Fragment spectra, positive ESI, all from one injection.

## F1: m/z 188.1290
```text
170.118  1.00 (C9H16NO2+)
107.084  0.14
135.080  0.13 (C9H11O+)
93.069  0.12
118.942  0.11
136.086  0.09
152.113  0.07
154.035  0.07
84.953  0.07
97.100  0.06 (C7H13+)
125.099  0.06
78.997  0.06
79.054  0.06 (C6H7+)
115.077  0.06
171.120  0.05
153.110  0.05
154.091  0.05
184.134  0.05
108.071  0.05
100.990  0.05
146.997  0.05
149.066  0.05
168.087  0.05
169.084  0.05
133.103  0.04
153.089  0.04
142.123  0.04 (C8H16NO+)
148.986  0.04
```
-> Tentative composition C9H18NO3+. Observed at 2.3 min.
Chance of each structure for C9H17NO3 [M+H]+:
8-amino-7-oxononanoic acid, CC(N)C(=O)CCCCCC(=O)O: 39%
9-amino-8-oxononanoic acid, NCC(=O)CCCCCCC(=O)O: 3%
not listed: 58%

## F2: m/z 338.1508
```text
338.151  1.00 (C19H20N3O3+ precursor)
265.098  0.44 (C16H13N2O2+)
293.092  0.23 (C17H13N2O3+)
266.105  0.09 (C16H14N2O2+•)
221.106  0.07
234.955  0.04
220.099  0.04
294.096  0.04
203.112  0.03
248.096  0.03
193.132  0.03
294.932  0.03
275.996  0.03
300.294  0.03
227.059  0.02
199.023  0.02
219.094  0.02
267.105  0.02
183.066  0.02
290.921  0.02
109.065  0.02 (C7H9O+)
235.959  0.02
311.156  0.02
198.924  0.02
336.222  0.02
107.975  0.02
308.195  0.02
303.020  0.02
```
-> Likely Zolpidem carboxylic acid, Cc1ccc2nc(-c3ccc(C(=O)O)cc3)c(CC(=O)N(C)C)n2c1 or a close isomer (C19H19N3O3, [M+H]+). Observed at 2.1 min.
Chance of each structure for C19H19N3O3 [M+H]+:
Zolpidem carboxylic acid, Cc1ccc2nc(-c3ccc(C(=O)O)cc3)c(CC(=O)N(C)C)n2c1: 22%
Cc1ccc(-c2nc3ccc(C(=O)O)cn3c2CC(=O)N(C)C)cc1: 12%
Cc1ccc(-c2nc3cc(C(=O)O)ccn3c2CC(=O)N(C)C)cc1 (in silico): 4%
Cc1ccn2c(CC(=O)N(C)C)c(-c3ccc(C(=O)O)cc3)nc2c1 (in silico): 3%
not listed: 59%

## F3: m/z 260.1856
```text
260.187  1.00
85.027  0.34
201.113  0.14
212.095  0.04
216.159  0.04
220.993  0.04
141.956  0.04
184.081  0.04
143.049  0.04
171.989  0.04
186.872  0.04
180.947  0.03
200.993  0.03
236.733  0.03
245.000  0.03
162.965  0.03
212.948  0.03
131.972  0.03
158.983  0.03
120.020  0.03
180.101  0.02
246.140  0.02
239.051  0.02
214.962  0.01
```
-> Tentative composition C13H26NO4+. Observed at 2.2 min.

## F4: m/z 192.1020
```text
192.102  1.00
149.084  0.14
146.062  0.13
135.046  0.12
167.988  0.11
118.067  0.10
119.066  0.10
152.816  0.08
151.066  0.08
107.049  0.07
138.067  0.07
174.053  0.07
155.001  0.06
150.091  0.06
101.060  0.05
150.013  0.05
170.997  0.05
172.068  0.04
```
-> Tentative composition C11H14NO2+. Observed at 2.2 min.

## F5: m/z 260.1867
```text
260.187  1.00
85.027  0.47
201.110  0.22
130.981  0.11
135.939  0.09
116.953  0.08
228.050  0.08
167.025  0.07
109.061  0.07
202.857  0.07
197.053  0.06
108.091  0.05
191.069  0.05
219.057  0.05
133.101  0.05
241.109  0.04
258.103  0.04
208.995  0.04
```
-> The ion is C13H26NO4+. A better scan would help confirm this. Observed at 2.1 min.

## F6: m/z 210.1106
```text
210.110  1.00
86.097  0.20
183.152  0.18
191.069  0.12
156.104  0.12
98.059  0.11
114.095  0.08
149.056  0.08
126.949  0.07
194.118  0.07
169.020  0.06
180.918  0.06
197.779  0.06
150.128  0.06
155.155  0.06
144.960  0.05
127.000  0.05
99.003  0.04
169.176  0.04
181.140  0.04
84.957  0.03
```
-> Tentative composition C9H17NNaO3+. A better scan would help confirm this. Observed at 2.2 min.

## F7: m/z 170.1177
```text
170.119  1.00 (C9H16NO2+ precursor)
109.065  0.52 (C7H9O+)
142.122  0.33 (C8H16NO+)
125.096  0.31 (C8H13O+)
97.102  0.26 (C7H13+)
152.106  0.20 (C9H14NO+)
137.068  0.20
79.053  0.18
153.091  0.16 (C9H13O2+)
81.069  0.12
83.085  0.11 (C6H11+)
146.059  0.11
135.065  0.10
111.084  0.09
124.114  0.09
141.080  0.08
151.074  0.08
143.108  0.08
136.057  0.07
146.994  0.07
84.954  0.07
107.078  0.06
86.060  0.06 (C4H8NO+)
98.104  0.06
111.042  0.06
125.988  0.05
84.088  0.05
147.022  0.05
```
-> Ion C9H16NO2+, likely [M+H]+ of C9H15NO2; structure open. Observed at 2.3 min.
Chance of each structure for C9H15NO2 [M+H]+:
4-acetyl-3-butylazetidin-2-one, CCCCC1C(=O)NC1C(C)=O: 14%
Piperidione, CCC1(CC)C(=O)CCNC1=O: 7%
3-(2-oxocyclohexyl)propanamide, NC(=O)CCC1CCCCC1=O: 4%
not listed: 75%

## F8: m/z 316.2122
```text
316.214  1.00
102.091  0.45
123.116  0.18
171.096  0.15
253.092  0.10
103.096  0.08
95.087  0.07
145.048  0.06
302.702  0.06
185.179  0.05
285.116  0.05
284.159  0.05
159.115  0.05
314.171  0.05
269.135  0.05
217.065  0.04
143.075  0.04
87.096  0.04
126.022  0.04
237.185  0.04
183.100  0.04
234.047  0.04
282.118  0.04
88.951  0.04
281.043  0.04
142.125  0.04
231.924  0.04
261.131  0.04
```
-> By mass alone: 123.116 C9H15+, 102.091 C5H12NO+. Observed at 1.9 min.

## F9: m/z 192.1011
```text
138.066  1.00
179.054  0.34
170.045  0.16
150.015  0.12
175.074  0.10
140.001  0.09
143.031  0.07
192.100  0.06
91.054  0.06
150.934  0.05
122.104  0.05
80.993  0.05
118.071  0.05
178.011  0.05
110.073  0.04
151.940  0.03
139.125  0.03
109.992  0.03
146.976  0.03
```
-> By mass alone: 138.066 C6H8N3O+, 91.054 C7H7+. Observed at 1.9 min.

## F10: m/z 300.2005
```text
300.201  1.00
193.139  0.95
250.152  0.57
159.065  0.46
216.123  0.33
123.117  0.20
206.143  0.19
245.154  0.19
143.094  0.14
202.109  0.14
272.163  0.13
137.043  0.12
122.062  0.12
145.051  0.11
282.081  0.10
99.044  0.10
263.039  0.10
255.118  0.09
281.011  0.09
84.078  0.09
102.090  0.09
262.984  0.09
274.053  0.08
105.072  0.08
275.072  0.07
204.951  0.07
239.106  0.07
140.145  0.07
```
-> By mass alone: 123.117 C9H15+, 99.044 C5H7O2+. Observed at 2.1 min.

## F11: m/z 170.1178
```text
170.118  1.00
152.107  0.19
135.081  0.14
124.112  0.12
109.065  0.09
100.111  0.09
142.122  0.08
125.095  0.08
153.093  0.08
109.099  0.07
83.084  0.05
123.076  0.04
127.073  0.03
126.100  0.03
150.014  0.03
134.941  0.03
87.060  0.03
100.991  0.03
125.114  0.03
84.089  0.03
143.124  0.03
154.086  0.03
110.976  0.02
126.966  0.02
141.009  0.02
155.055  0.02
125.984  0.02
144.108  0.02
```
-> The ion is C9H16NO2+. Observed at 2.2 min.

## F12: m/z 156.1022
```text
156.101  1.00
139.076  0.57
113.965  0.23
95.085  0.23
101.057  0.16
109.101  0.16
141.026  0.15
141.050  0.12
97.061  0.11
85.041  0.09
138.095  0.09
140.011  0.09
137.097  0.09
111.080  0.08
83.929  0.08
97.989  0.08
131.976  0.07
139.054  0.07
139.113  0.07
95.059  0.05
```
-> The ion is C8H14NO2+. Observed at 2.1 min.

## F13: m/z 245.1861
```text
86.096  1.00 (C5H12N+)
245.186  0.39 (C12H25N2O3+ precursor)
217.041  0.14
132.103  0.11
124.081  0.09
97.970  0.08
227.109  0.08
172.084  0.07
230.996  0.07
161.016  0.07
181.997  0.07
183.044  0.07
198.062  0.07
147.012  0.07
177.019  0.07
170.085  0.06
116.073  0.05
181.020  0.05
199.181  0.05 (C11H23N2O+)
182.033  0.05
84.960  0.05
135.945  0.04
87.099  0.04
199.027  0.04
```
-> Tentatively H-Leu-Ile-OH, CCC(C)C(NC(=O)C(N)CC(C)C)C(=O)O or a related isomer (C12H24N2O3, [M+H]+). Observed at 2.1 min.
Chance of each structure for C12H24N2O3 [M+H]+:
Leucylleucine, CC(C)CC(N)C(=O)NC(CC(C)C)C(=O)O: 17%
H-Leu-Ile-OH, CCC(C)C(NC(=O)C(N)CC(C)C)C(=O)O: 15%
H-Ile-Leu-OH, CCC(C)C(N)C(=O)NC(CC(C)C)C(=O)O: 6%
Isoleucylisoleucine, CCC(C)C(N)C(=O)NC(C(=O)O)C(C)CC: 3%
not listed: 59%

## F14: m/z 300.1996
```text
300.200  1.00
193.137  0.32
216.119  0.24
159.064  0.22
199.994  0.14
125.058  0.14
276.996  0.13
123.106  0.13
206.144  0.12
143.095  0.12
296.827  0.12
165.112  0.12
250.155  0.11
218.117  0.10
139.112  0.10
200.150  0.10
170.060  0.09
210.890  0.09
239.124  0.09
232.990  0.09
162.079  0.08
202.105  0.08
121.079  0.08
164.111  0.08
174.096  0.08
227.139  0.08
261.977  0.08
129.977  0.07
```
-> By mass alone: 139.112 C9H15O+. Observed at 2.1 min.

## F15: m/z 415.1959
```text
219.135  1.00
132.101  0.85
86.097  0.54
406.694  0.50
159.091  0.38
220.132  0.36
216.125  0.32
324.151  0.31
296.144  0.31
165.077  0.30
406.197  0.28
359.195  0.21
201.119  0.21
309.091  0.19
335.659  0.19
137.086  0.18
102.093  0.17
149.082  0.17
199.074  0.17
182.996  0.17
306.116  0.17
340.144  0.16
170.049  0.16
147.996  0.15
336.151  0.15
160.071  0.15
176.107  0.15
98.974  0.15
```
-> By mass alone: 159.091 C10H11N2+, 86.097 C5H12N+. Observed at 2.2 min.

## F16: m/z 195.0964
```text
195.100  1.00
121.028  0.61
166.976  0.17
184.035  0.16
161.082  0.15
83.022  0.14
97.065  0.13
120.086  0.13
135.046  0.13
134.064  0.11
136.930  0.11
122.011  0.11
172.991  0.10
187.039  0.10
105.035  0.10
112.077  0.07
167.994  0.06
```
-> No confident match or formula. Observed at 2.3 min.

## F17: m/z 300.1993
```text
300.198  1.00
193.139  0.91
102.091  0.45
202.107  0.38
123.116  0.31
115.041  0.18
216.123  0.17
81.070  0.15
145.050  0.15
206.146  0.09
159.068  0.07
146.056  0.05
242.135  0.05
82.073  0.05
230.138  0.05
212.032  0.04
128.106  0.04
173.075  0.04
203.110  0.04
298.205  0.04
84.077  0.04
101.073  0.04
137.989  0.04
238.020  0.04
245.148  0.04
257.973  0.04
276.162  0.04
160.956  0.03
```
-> By mass alone: 123.116 C9H15+, 81.070 C6H9+. Observed at 2.2 min.

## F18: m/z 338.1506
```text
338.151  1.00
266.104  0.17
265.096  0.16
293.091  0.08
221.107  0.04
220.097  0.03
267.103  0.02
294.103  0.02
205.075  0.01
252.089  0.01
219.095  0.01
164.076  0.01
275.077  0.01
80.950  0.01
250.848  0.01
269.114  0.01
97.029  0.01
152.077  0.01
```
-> Tentative composition C19H20N3O3+. A better scan would help confirm this. Observed at 2.1 min.

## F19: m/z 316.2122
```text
316.214  1.00 (C16H30NO5+ precursor)
102.091  0.28 (C5H12NO+)
123.115  0.07
171.101  0.03 (C9H15O3+)
124.122  0.02
128.107  0.02 (C7H14NO+)
103.093  0.02
81.069  0.02 (C6H9+)
210.925  0.01
184.164  0.01
183.061  0.01
267.110  0.01
255.124  0.01
142.077  0.01
263.143  0.01
139.076  0.01 (C8H11O2+)
299.163  0.01
111.083  0.01
166.099  0.01
193.033  0.01
109.064  0.01
115.075  0.01
149.123  0.01
189.038  0.01
235.983  0.01
177.161  0.01
299.106  0.01
259.257  0.01
```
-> Tentative composition C16H30NO5+. Observed at 1.9 min.
Chance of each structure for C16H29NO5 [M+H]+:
COC(=O)CCC(=O)OCCN1C(C)(C)CC(O)CC1(C)C: 19%
not listed: 81%

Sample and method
Source: Homo sapiens
Mass spectrometer: maXis 4G
Study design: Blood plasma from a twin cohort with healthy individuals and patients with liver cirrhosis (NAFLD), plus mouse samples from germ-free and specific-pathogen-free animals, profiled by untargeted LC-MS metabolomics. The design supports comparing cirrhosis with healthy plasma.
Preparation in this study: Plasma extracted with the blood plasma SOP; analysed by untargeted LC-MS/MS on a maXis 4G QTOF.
Clinical group: healthy
Material: blood plasma
Data set: Nobel twin study blood plasma
Accession: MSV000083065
